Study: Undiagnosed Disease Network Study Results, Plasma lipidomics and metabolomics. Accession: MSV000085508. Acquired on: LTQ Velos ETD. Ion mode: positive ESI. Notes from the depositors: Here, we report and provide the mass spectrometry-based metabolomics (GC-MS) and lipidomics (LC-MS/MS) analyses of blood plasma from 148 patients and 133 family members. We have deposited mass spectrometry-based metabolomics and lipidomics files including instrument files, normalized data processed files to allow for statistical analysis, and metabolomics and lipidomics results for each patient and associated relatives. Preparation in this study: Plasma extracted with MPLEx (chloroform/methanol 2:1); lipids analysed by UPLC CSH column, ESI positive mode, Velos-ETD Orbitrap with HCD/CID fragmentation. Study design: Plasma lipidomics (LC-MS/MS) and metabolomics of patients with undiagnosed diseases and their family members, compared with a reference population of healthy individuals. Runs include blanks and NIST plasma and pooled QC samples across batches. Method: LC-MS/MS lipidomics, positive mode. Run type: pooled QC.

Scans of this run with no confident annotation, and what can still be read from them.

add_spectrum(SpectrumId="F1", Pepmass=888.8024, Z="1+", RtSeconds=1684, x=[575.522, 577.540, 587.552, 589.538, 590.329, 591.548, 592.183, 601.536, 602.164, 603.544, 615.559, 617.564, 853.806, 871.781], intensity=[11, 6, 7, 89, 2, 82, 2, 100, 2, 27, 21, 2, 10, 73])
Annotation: Ion formula C56H106NO6+; adduct and structure open. This scan alone may not settle the call.

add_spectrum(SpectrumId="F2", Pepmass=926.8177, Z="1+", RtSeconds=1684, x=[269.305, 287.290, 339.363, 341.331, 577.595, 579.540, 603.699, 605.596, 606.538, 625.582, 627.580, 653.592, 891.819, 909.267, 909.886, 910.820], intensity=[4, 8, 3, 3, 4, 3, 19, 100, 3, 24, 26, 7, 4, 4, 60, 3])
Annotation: Tentative composition C59H108NO6+.

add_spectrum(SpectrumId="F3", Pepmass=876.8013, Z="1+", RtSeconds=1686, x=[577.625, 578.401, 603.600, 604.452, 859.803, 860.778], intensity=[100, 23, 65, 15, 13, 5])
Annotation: Ion formula C55H106NO6+; adduct and structure open. This scan alone may not settle the call.

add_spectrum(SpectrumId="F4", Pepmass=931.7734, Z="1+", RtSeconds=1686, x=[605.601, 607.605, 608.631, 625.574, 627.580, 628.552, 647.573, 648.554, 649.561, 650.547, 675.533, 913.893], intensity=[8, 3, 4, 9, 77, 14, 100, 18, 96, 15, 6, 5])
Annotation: Ion formula C59H104NaO6+; adduct and structure open. This scan alone may not settle the call.

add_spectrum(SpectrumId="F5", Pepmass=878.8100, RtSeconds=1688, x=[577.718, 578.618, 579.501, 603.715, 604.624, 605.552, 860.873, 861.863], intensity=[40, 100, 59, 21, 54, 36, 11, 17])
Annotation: Tentative composition C55H106NO6+. What was isolated is the M+2 isotope of that ion.

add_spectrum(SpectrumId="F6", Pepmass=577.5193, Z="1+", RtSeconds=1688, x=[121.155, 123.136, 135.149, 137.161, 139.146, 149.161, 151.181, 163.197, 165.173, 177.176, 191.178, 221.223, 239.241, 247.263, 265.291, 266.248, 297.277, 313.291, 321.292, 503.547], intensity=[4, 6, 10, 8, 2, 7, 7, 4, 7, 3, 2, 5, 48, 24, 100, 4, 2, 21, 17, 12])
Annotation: Tentative composition C37H69O4+.

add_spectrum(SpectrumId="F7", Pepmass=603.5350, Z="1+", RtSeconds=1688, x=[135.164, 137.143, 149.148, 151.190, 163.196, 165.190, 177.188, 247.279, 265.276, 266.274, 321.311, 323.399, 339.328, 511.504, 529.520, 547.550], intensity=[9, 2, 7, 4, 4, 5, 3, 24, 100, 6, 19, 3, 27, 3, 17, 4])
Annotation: Tentative composition C39H71O4+.

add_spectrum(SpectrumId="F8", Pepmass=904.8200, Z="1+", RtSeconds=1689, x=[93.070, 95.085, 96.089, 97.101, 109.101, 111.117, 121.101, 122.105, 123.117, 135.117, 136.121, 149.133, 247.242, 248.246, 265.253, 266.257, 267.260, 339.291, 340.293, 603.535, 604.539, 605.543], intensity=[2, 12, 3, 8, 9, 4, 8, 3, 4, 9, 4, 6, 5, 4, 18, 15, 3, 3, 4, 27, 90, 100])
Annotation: Tentative composition C57H108NO6+. What was isolated is the M+2 isotope of that ion.
